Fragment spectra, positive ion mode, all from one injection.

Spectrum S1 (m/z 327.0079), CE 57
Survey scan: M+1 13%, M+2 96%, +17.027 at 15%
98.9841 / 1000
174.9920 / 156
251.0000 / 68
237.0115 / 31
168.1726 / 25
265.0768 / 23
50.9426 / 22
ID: Tentative composition C9H19Cl3O4P+. Elutes at 8.5 min.
Ranked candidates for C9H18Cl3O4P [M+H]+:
  Tris(1-chloro-2-propyl)phosphate, CC(CCl)OP(=O)(OC(C)CCl)OC(C)CCl: 0.30
  Tris(2-chloropropyl) phosphate, CC(Cl)COP(=O)(OCC(C)Cl)OCC(C)Cl: 0.04
  not listed: 0.66

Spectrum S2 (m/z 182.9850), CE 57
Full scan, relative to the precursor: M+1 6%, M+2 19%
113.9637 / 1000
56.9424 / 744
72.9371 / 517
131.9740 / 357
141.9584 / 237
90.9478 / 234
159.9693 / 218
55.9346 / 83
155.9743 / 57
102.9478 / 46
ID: Reads as inorganic or metal-containing ion. Elutes at 8.5 min.

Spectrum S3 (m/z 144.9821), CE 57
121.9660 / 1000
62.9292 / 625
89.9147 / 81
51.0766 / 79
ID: Reads as inorganic or metal-containing ion. Elutes at 8.5 min.

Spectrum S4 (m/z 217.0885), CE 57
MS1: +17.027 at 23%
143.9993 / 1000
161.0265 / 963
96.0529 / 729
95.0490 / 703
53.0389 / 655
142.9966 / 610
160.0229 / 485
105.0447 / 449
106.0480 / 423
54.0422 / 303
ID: Likely magnesium adduct ion: MgC4H16N3O4Na+. Elutes at 8.5 min.

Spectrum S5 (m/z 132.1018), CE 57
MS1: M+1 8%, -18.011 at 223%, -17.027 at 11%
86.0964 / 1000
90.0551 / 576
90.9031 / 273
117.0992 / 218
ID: Mass differences fit C3H6 to 90.0551, CH2O2 to 86.0964. Peaks explained: 90.0551 C3H8NO2+, 86.0964 C5H12N+. Likely formula C6H13NO2 ([M+H]+, ion C6H14NO2+). Elutes at 8.5 min.
Ranked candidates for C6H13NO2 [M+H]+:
  2-(propan-2-ylamino)propanoic acid, CC(C)NC(C)C(=O)O: 0.07
  2-[methyl(propan-2-yl)amino]acetic acid, CC(C)N(C)CC(=O)O: 0.03
  Isoleucine, CCC(C)C(N)C(=O)O: 0.03
  not listed: 0.87

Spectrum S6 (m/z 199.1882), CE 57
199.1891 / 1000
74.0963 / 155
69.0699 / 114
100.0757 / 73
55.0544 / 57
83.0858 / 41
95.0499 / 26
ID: Fragments with one fitting formula: 74.0963 C4H12N+. Formula: undetermined. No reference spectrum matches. Elutes at 8.5 min.

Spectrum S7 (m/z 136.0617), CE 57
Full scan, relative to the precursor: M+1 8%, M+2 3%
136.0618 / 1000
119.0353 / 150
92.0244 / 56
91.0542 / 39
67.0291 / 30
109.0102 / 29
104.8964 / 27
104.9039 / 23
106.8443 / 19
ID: Mass differences fit NH3 to 119.0353. Ion formula C5H6N5+; adduct and structure open. A better scan would help confirm this. Elutes at 8.5 min.

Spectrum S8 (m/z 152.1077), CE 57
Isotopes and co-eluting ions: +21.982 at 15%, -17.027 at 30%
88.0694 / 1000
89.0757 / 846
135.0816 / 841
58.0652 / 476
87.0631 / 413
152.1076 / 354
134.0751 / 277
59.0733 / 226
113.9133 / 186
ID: Mass differences fit NH3 to 135.0816. Fragments with one fitting formula: 58.0652 C3H8N+. Formula: undetermined. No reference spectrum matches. Elutes at 8.5 min.

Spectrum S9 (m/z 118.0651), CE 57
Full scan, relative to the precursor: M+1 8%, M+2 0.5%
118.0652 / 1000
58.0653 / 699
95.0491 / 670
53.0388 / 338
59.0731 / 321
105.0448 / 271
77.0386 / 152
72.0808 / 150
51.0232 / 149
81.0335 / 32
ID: Ion formula C8H8N+; adduct and structure open. Elutes at 8.5 min.

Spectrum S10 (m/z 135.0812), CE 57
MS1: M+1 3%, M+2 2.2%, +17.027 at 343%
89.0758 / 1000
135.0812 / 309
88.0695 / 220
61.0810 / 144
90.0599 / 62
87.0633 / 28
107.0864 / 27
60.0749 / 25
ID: Mass differences fit CH2O2 to 89.0758, C2H2O3 to 61.0810. Formula: undetermined. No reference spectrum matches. Elutes at 8.5 min.

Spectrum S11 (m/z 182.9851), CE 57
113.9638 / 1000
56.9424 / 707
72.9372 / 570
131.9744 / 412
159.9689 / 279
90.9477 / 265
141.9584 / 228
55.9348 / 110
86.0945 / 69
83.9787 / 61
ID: Reads as inorganic or metal-containing ion. Elutes at 8.5 min.

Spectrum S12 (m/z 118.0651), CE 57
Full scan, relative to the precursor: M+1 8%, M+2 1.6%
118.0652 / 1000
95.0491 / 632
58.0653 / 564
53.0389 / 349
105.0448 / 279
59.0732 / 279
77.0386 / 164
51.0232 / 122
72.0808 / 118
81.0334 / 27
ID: Ion formula C8H8N+; adduct and structure open. Elutes at 8.6 min.

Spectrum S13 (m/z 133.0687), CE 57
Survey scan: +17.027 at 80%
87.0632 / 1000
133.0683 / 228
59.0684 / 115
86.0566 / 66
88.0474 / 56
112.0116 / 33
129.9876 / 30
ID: Mass differences fit CH2O2 to 87.0632, C2H2O3 to 59.0684. Formula: undetermined. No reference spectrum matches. Elutes at 8.6 min.

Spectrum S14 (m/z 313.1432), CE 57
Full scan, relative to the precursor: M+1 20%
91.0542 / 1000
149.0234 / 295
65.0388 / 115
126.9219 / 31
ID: Fragments: 149.0234 C8H5O3+, 91.0542 C7H7+. [M+H]+ of C19H20O4; probably Benzyl butyl phthalate, CCCCOC(=O)c1ccccc1C(=O)OCc1ccccc1 or a near isomer. Class: Benzene and substituted derivatives. Elutes at 8.6 min.
Ranked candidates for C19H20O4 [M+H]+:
  Benzyl butyl phthalate, CCCCOC(=O)c1ccccc1C(=O)OCc1ccccc1: 0.85
  not listed: 0.15

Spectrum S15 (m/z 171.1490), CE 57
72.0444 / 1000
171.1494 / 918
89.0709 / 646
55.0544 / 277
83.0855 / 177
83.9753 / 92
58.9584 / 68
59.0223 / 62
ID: Likely formula C9H18N2O ([M+H]+, ion C9H19N2O+). Elutes at 8.6 min.
Ranked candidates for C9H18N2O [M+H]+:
  3-Cyclohexyl-1,1-dimethylurea, CN(C)C(=O)NC1CCCCC1: 0.28
  not listed: 0.72

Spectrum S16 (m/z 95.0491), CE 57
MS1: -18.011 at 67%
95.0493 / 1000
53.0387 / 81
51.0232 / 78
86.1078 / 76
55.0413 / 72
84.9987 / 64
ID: Mass differences fit C2H2O to 53.0387. Tentative composition C6H7O+. Elutes at 8.6 min.

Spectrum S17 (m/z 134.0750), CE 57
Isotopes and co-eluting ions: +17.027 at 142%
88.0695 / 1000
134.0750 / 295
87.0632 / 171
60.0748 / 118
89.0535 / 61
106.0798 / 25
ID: Mass differences fit CH2O2 to 88.0695, C2H2O3 to 60.0748. Formula: undetermined. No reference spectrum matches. Elutes at 8.6 min.

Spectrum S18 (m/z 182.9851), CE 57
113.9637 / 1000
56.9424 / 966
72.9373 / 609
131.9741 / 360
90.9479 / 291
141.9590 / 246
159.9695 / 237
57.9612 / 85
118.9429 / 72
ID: Reads as inorganic or metal-containing ion. Elutes at 8.6 min.

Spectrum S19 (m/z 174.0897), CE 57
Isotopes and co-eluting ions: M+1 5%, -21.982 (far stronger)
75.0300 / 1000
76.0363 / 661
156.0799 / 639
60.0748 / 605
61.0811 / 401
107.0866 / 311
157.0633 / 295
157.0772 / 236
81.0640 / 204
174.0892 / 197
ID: Mass differences fit NH3 to 157.0633, H2O to 156.0799. Formula: undetermined. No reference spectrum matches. Elutes at 8.6 min.

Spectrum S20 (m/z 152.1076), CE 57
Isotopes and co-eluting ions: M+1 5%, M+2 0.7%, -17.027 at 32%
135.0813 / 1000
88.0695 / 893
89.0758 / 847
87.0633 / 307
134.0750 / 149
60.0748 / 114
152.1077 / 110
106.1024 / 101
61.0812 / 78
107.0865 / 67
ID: Mass differences fit NH3 to 135.0813, CH2O2 to 106.1024. Formula: undetermined. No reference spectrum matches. Elutes at 8.6 min.

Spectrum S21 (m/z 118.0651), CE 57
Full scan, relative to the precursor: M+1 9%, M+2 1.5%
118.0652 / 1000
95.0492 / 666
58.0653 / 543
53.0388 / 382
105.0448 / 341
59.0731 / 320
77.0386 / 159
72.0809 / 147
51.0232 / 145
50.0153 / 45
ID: Ion formula C8H8N+; adduct and structure open. Elutes at 8.6 min.

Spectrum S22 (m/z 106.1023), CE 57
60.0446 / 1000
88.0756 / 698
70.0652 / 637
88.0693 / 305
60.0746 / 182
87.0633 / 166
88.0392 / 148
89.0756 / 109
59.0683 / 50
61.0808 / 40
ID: Formula: undetermined. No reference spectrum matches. The spectrum may be mixed. Elutes at 8.6 min.

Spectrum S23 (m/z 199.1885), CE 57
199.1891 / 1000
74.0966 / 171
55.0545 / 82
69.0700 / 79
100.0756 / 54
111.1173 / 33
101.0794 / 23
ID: Ion formula C12H24NO+; adduct and structure open. The selected precursor is its M+1 isotope peak. Elutes at 8.7 min.

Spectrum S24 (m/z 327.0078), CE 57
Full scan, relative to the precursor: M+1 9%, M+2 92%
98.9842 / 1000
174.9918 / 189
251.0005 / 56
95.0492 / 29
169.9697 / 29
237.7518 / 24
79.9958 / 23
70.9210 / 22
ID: Tentative composition C9H19Cl3O4P+. Elutes at 8.7 min.
Ranked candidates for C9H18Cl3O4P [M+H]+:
  Tris(2-chloropropyl) phosphate, CC(Cl)COP(=O)(OCC(C)Cl)OCC(C)Cl: 0.38
  Tris(1-chloro-2-propyl)phosphate, CC(CCl)OP(=O)(OC(C)CCl)OC(C)CCl: 0.17
  bis(1-chloropropan-2-yl) 2-chloropropyl phosphate, CC(Cl)COP(=O)(OC(C)CCl)OC(C)CCl: 0.06
  1-chloropropan-2-yl bis(2-chloropropyl) phosphate, CC(Cl)COP(=O)(OCC(C)Cl)OC(C)CCl: 0.04
  Tris(3-chloropropyl) phosphate, O=P(OCCCCl)(OCCCCl)OCCCCl: 0.04
  not listed: 0.31

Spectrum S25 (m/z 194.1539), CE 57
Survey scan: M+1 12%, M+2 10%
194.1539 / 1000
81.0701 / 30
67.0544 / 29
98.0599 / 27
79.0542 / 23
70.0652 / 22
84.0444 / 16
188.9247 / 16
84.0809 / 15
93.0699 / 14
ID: Likely formula C12H19NO ([M+H]+, ion C12H20NO+). Elutes at 8.7 min.
Ranked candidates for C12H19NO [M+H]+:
  1-azatricyclo[7.3.1.05,13]tridecan-2-one, O=C1CCC2CCCC3CCCN1C32: 0.15
  4-methyl-9-azatricyclo[7.3.0.03,5]dodecan-8-one, CC1C2CCC(=O)N3CCCC3CC12: 0.06
  C=CCC1CCCC(=O)N2CCCC12: 0.05
  not listed: 0.74

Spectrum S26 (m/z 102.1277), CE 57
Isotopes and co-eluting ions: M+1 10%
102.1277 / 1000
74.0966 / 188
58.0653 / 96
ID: Mass differences fit C2H4 to 74.0966. [M+H]+ of C6H15N, probably Triethylamine, CCN(CC)CC. Elutes at 8.7 min.
Ranked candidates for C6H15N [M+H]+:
  Triethylamine, CCN(CC)CC: 0.77
  not listed: 0.23

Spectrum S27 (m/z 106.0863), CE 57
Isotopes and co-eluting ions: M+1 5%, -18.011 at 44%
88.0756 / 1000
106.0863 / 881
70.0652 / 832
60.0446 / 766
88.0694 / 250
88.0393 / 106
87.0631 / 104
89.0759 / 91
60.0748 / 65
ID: Mass differences fit H2O to 88.0756, 2 H2O to 70.0652, C2H6O to 60.0446. [M+H]+ of C4H11NO2; best candidate, uncertain: Diethanolamine, OCCNCCO. Elutes at 8.7 min.
Ranked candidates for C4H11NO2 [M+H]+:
  Diethanolamine, OCCNCCO: 0.58
  not listed: 0.42

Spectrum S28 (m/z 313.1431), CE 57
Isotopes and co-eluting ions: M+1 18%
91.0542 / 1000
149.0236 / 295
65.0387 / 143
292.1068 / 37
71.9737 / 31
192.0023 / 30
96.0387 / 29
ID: Assigned ions: 149.0236 C8H5O3+, 91.0542 C7H7+. [M+H]+ of C19H20O4; probably Benzyl butyl phthalate, CCCCOC(=O)c1ccccc1C(=O)OCc1ccccc1 or a near isomer. Elutes at 8.7 min.
Ranked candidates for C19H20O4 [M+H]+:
  Benzyl butyl phthalate, CCCCOC(=O)c1ccccc1C(=O)OCc1ccccc1: 0.84
  not listed: 0.16

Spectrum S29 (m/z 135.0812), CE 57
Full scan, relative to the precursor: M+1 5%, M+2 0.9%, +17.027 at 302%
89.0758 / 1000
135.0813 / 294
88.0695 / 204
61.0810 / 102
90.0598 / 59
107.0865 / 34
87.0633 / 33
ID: Mass differences fit CH2O2 to 89.0758, C2H2O3 to 61.0810. Formula: undetermined. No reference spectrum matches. Elutes at 8.7 min.

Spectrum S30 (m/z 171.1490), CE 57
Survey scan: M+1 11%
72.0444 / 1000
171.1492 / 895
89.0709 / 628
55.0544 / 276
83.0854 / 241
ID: Likely formula C9H18N2O ([M+H]+, ion C9H19N2O+). Elutes at 8.7 min.
Ranked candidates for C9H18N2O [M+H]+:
  3-Cyclohexyl-1,1-dimethylurea, CN(C)C(=O)NC1CCCCC1: 0.28
  not listed: 0.72

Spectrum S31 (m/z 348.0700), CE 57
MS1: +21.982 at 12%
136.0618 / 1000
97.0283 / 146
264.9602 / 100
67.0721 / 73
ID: Peaks explained: 136.0618 C5H6N5+, 97.0283 C5H5O2+. [M+H]+ of C10H14N5O7P; a weak lead is adenosine 5'-monophosphate, Nc1ncnc2c1ncn2C1OC(COP(=O)(O)O)C(O)C1O or something close to it. Elutes at 8.7 min.
Ranked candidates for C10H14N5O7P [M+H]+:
  adenosine 5'-monophosphate, Nc1ncnc2c1ncn2C1OC(COP(=O)(O)O)C(O)C1O: 0.48
  2'-Adenylic acid, Nc1ncnc2c1ncn2C1OC(CO)C(O)C1OP(=O)(O)O: 0.12
  3'-AMP, Nc1ncnc2c1ncn2C1OC(CO)C(OP(=O)(O)O)C1O: 0.07
  N=c1ncn(C2OC(COP(=O)(O)O)C(O)C2O)c2nc[nH]c12: 0.05
  not listed: 0.28

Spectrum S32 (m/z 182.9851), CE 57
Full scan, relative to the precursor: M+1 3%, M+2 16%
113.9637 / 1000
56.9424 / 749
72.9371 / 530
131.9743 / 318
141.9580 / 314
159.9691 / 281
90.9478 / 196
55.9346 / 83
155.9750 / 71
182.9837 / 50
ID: Reads as inorganic or metal-containing ion. Elutes at 8.7 min.

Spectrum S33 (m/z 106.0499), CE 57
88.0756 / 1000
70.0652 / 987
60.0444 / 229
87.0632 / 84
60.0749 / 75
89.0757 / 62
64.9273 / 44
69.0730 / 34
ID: Likely formula C3H7NO3 ([M+H]+, ion C3H8NO3+). Some main peaks are unassigned, so the spectrum may be mixed. The spectrum may be mixed. Elutes at 8.7 min.

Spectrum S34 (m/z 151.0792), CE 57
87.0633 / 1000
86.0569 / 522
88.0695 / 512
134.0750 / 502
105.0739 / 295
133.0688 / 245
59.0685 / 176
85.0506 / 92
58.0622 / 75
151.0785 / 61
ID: Mass differences fit CH2O2 + H2O to 87.0633. Formula: undetermined. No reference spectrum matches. The spectrum may be mixed. Elutes at 8.7 min.

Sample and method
MS platform: Thermo Q Exactive HF hybrid Orbitrap
Run type: blank
Project: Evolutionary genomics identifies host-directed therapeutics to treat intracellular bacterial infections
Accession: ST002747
